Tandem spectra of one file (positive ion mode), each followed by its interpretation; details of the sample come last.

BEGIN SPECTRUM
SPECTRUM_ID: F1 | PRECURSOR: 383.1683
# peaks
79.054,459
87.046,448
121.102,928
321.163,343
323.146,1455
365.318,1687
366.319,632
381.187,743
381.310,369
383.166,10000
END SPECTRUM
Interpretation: Tentative composition C17H28NaO8+. A better scan would help confirm this. tR 4.6 min.

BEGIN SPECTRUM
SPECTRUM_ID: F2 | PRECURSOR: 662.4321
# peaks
89.062,1307
133.083,587
143.107,9668 (C8H15O2+)
144.111,1182
645.414,1924
646.410,815
659.197,477
660.201,441
660.375,654
662.433,10000 (C30H64NO14+ (precursor))
END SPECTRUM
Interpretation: Likely formula C30H60O14 ([M+NH4]+, ion C30H64NO14+). A better scan would help confirm this. tR 4.4 min.
Possible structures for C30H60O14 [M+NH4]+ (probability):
  CCCCCC(=O)OCCOCCOCCOCCOCCOCCOCCOCCOCCOCCOCCOCCO (0.36)
  CCC(C)(C)C(=O)OCCOCCOCCOCCOCCOCCOCCOCCOCCOCCOCCOCCO (in silico) (0.05)
  not listed (0.59)

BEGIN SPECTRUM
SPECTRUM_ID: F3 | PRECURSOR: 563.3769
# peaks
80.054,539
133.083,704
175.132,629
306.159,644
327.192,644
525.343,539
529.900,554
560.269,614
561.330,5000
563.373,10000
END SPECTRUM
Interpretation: Composition C27H56NaO10+; not identified further. Another ion of the same compound would help confirm this. tR 4.7 min.

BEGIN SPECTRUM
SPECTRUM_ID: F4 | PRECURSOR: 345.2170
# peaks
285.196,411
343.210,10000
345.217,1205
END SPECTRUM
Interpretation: Tentative composition C20H29N2O3+. A better scan would help confirm this. Some main peaks are unassigned, so the spectrum may be mixed. tR 4.8 min.

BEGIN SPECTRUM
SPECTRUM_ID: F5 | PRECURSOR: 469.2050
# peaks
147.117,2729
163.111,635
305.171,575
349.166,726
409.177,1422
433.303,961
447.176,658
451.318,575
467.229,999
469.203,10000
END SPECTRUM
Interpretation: Tentative composition C21H34NaO10+. A better scan would help confirm this. tR 4.9 min.

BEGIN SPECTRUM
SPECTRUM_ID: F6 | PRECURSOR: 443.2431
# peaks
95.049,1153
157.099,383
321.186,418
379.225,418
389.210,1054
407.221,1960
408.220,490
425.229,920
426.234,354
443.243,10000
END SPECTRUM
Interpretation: Composition C26H35O6+; not identified further. tR 4.6 min.

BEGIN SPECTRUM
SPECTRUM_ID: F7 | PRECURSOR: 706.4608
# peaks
89.059,1558 (C4H9O2+)
143.106,9575 (C8H15O2+)
144.112,984
177.111,820
497.255,688
505.297,705
689.435,1311
703.341,1000
704.418,934
706.458,10000 (C32H68NO15+ (precursor))
END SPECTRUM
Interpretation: Tentative composition C32H68NO15+. A better scan would help confirm this. tR 4.4 min.

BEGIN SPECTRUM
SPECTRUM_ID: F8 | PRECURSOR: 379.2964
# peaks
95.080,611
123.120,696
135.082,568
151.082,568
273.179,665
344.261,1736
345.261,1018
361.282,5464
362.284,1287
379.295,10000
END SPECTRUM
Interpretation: Tentative composition C22H39N2O3+. A better scan would help confirm this. tR 4.4 min.

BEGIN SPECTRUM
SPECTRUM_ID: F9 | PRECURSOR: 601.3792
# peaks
89.060,1342 (C4H9O2+)
126.088,500
133.084,751
143.107,10000 (C8H15O2+)
144.108,901
177.109,1121
275.178,741 (C21H23+)
457.247,480
599.238,681
599.283,621
END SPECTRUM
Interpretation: Tentative composition C28H57O13+. tR 4.4 min.

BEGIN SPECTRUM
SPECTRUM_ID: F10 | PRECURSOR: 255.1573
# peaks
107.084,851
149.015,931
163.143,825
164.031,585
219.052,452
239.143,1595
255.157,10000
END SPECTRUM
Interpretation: Tentative composition C12H24NaO4+. A better scan would help confirm this. tR 4.8 min.

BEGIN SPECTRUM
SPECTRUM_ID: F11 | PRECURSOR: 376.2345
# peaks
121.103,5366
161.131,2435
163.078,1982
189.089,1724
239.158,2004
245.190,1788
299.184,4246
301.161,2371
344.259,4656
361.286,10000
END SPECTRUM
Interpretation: Composition C18H34NO7+; not identified further. A better scan would help confirm this. Some main peaks are unassigned, so the spectrum may be mixed. tR 4.6 min.

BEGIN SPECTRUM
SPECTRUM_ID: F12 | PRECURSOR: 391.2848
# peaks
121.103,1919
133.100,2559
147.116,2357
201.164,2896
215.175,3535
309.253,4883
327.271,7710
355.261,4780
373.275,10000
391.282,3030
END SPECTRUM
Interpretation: Composition C24H39O4+; not identified further. tR 4.8 min.

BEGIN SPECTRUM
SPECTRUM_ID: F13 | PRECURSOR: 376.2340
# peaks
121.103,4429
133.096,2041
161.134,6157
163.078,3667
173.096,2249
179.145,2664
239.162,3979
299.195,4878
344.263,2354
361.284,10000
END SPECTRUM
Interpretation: Composition C18H34NO7+; not identified further. A better scan would help confirm this. Some main peaks are unassigned, so the spectrum may be mixed. tR 4.7 min.

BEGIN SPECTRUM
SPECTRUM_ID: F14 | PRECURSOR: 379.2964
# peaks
123.118,420
163.082,339
164.070,402 (C9H10NO2+)
175.075,585 (C11H11O2+)
273.183,518
344.262,719
361.284,8696 (C22H37N2O2+ (H2O lost))
362.291,1581
363.303,388
379.296,10000 (C22H39N2O3+ (precursor))
END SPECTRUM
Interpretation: Likely formula C22H38N2O3 ([M+H]+, ion C22H39N2O3+). tR 4.4 min.

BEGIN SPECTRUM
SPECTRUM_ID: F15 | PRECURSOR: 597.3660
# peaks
180.102,10000 (C10H14NO2+)
181.105,1245
305.185,3704 (C17H25N2O3+)
306.190,952
597.358,1338 (C33H49N4O6+ (precursor))
END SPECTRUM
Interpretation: [M+H]+ of C33H48N4O6, probably Stercobilinogen, CCC1C(=O)NC(Cc2[nH]c(Cc3[nH]c(CC4NC(=O)C(C)C4CC)c(C)c3CCC(=O)O)c(CCC(=O)O)c2C)C1C. Likely class: Tetrapyrroles and derivatives. tR 4.9 min.
Possible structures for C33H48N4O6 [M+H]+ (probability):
  Stercobilinogen, CCC1C(=O)NC(Cc2[nH]c(Cc3[nH]c(CC4NC(=O)C(C)C4CC)c(C)c3CCC(=O)O)c(CCC(=O)O)c2C)C1C (0.72)
  not listed (0.28)

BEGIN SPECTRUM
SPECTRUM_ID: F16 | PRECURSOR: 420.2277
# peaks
130.066,1665
166.087,1417
180.102,716 (C10H14NO2+)
220.100,588
222.117,490
291.171,2087
295.145,10000 (C18H19N2O2+ (C7H11NO lost))
296.147,2546
297.154,573
303.171,512 (C17H23N2O3+ (C8H7N lost))
END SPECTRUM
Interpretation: Tentative composition C25H30N3O3+. A better scan would help confirm this. tR 4.5 min.

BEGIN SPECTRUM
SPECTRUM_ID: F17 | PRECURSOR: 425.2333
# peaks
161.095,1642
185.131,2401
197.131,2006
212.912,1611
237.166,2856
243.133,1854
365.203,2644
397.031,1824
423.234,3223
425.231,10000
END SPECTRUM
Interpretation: Tentative composition C26H33O5+. A better scan would help confirm this. Some main peaks are unassigned, so the spectrum may be mixed. tR 4.4 min.

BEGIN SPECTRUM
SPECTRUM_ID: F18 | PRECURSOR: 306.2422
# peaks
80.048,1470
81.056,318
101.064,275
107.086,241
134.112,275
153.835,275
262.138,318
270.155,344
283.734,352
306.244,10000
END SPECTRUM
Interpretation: Tentative composition C19H32NO2+. A better scan would help confirm this. tR 4.4 min.

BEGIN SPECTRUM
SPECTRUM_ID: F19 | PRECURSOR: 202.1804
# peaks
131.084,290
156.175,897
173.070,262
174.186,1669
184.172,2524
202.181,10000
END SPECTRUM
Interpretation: Composition C11H24NO2+; not identified further. A better scan would help confirm this. tR 4.4 min.

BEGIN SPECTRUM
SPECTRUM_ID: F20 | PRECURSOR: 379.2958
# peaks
123.116,308 (C9H15+)
161.132,334 (C12H17+)
163.077,613
175.076,315 (C11H11O2+)
321.167,503
344.262,728
345.260,568
361.285,7241 (C22H37N2O2+ (H2O lost))
362.286,1835
379.297,10000 (C22H39N2O3+ (precursor))
END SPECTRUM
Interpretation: Tentative composition C22H39N2O3+. A better scan would help confirm this. tR 4.7 min.

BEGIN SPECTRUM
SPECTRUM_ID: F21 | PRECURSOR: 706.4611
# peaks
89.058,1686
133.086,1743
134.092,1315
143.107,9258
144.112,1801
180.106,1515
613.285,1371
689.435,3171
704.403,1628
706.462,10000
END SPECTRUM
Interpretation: Precursor loses NH3 to 689.435. Small ions: 143.107 C8H15O2+, 133.086 C6H13O3+. tR 4.5 min.

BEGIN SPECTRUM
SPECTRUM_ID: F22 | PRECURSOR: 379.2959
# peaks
147.082,626
163.077,519
245.190,570 (C17H25O+ (C5H14N2O2 lost))
273.185,676
344.258,2413 (C22H34NO2+ (H2O + NH3 lost))
345.274,475
361.285,5952 (C22H37N2O2+ (H2O lost))
362.287,1218
377.285,508
379.296,10000 (C22H39N2O3+ (precursor))
END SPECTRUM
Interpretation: Tentative composition C22H39N2O3+. A better scan would help confirm this. tR 4.4 min.

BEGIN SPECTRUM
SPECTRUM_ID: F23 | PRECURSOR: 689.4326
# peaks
133.091,1072
143.106,10000 (C8H15O2+)
149.014,1222
239.107,1147 (C16H15O2+)
275.186,1247 (C14H27O5+)
495.304,997
686.414,1022
687.356,1721
687.482,1197
689.439,4065 (C32H65O15+ (precursor))
END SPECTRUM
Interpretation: Tentative composition C32H65O15+. Another ion of the same compound would help confirm this. tR 4.4 min.

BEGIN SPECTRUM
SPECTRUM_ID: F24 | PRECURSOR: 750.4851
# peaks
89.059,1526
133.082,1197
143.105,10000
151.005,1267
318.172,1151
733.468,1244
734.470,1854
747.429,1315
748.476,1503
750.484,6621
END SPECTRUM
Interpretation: Tentative composition C34H72NO16+. A better scan would help confirm this. tR 4.5 min.

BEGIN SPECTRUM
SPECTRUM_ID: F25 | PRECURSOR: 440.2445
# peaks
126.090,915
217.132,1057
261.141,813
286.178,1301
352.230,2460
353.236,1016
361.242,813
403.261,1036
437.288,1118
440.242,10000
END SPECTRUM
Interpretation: Unknown. tR 4.4 min.

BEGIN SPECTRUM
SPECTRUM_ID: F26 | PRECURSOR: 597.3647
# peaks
126.092,213
180.102,10000 (C10H14NO2+)
181.105,1155
305.186,5068 (C17H25N2O3+)
306.189,909
597.364,1719 (C33H49N4O6+ (precursor))
END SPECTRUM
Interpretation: [M+H]+ of C33H48N4O6, probably Stercobilinogen, CCC1C(=O)NC(Cc2[nH]c(Cc3[nH]c(CC4NC(=O)C(C)C4CC)c(C)c3CCC(=O)O)c(CCC(=O)O)c2C)C1C. Likely class: Tetrapyrroles and derivatives. tR 4.8 min.
Possible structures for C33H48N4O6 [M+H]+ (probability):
  Stercobilinogen, CCC1C(=O)NC(Cc2[nH]c(Cc3[nH]c(CC4NC(=O)C(C)C4CC)c(C)c3CCC(=O)O)c(CCC(=O)O)c2C)C1C (0.72)
  not listed (0.28)

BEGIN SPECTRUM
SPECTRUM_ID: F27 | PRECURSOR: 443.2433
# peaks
95.049,782 (C6H7O+)
157.103,417
171.081,488 (C12H11O+)
365.174,337 (C23H25O4+ (C3H10O2 lost))
379.228,408 (C25H31O3+ (CH2O2 + H2O lost))
389.212,1075 (C26H29O3+ (3 H2O lost))
407.221,1958 (C26H31O4+ (2 H2O lost))
408.227,424
425.230,950
443.242,10000 (C26H35O6+ (precursor))
END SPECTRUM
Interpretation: Likely formula C26H34O6 ([M+H]+, ion C26H35O6+). tR 4.6 min.

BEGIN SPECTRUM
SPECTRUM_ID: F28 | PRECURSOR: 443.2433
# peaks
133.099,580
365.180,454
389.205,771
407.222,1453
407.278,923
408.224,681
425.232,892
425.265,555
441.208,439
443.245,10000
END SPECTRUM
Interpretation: Tentative composition C26H35O6+. tR 4.6 min.

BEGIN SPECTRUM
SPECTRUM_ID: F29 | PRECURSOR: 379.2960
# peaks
121.101,795 (C9H13+)
133.101,487 (C10H13+)
147.081,858
245.191,540
290.212,629 (C18H28NO2+ (C4H11NO lost))
301.165,709
344.259,2318 (C22H34NO2+ (H2O + NH3 lost))
361.285,7998 (C22H37N2O2+ (H2O lost))
362.289,1754
379.296,10000 (C22H39N2O3+ (precursor))
END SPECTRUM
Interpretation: Likely formula C22H38N2O3 ([M+H]+, ion C22H39N2O3+). tR 4.6 min.

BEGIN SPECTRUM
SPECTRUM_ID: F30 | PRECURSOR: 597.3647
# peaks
126.091,219
180.102,10000 (C10H14NO2+)
181.105,999
305.186,5063 (C17H25N2O3+)
306.189,1074
597.363,1462 (C33H49N4O6+ (precursor))
END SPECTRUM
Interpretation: [M+H]+ of C33H48N4O6, probably Stercobilinogen, CCC1C(=O)NC(Cc2[nH]c(Cc3[nH]c(CC4NC(=O)C(C)C4CC)c(C)c3CCC(=O)O)c(CCC(=O)O)c2C)C1C. Likely class: Tetrapyrroles and derivatives. tR 4.8 min.
Possible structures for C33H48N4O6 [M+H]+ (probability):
  Stercobilinogen, CCC1C(=O)NC(Cc2[nH]c(Cc3[nH]c(CC4NC(=O)C(C)C4CC)c(C)c3CCC(=O)O)c(CCC(=O)O)c2C)C1C (0.72)
  not listed (0.28)

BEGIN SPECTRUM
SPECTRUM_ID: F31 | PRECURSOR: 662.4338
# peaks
133.086,2207 (C6H13O3+)
143.107,10000 (C8H15O2+)
144.110,845
229.124,811
264.118,966
645.411,2120
659.192,1069
659.301,1172
660.373,931
662.431,6533 (C30H64NO14+ (precursor))
END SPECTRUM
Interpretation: Tentatively CCCCCC(=O)OCCOCCOCCOCCOCCOCCOCCOCCOCCOCCOCCOCCO (C30H60O14, [M+NH4]+). A better scan would help confirm this. tR 4.4 min.
Possible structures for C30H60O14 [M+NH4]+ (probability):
  CCCCCC(=O)OCCOCCOCCOCCOCCOCCOCCOCCOCCOCCOCCOCCO (0.58)
  not listed (0.42)

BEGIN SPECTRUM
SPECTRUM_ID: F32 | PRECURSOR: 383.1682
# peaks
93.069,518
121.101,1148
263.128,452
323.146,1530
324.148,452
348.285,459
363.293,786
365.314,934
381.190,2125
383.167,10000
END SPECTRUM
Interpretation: Tentative composition C17H28NaO8+. A better scan would help confirm this. tR 4.6 min.

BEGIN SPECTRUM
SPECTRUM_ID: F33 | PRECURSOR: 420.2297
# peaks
130.066,845 (C9H8N+)
131.007,782
149.013,693
166.087,2489 (C9H12NO2+)
221.106,836
235.122,613
249.140,818
291.173,942
295.143,10000 (C18H19N2O2+ (C7H11NO lost))
296.147,1547
END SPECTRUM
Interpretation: Tentative composition C25H30N3O3+. tR 4.5 min.

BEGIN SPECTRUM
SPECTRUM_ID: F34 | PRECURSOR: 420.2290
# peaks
130.063,2427
149.012,628
166.087,1425 (C9H12NO2+)
180.101,911
235.126,873
280.118,682
291.171,2122
295.144,10000 (C18H19N2O2+ (C7H11NO lost))
296.149,2559
303.175,827 (C22H23O+ (C3H7N3O2 lost))
END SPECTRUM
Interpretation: Tentative composition C25H30N3O3+. A better scan would help confirm this. tR 4.5 min.

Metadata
Organism: Homo sapiens
Instrument: maXis
Study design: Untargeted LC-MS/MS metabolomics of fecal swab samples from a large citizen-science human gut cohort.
Clinical group: unhealthy (not otherwise specified)
Material: feces
Extract: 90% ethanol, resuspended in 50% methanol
Data set: AmericanGut3K dataset
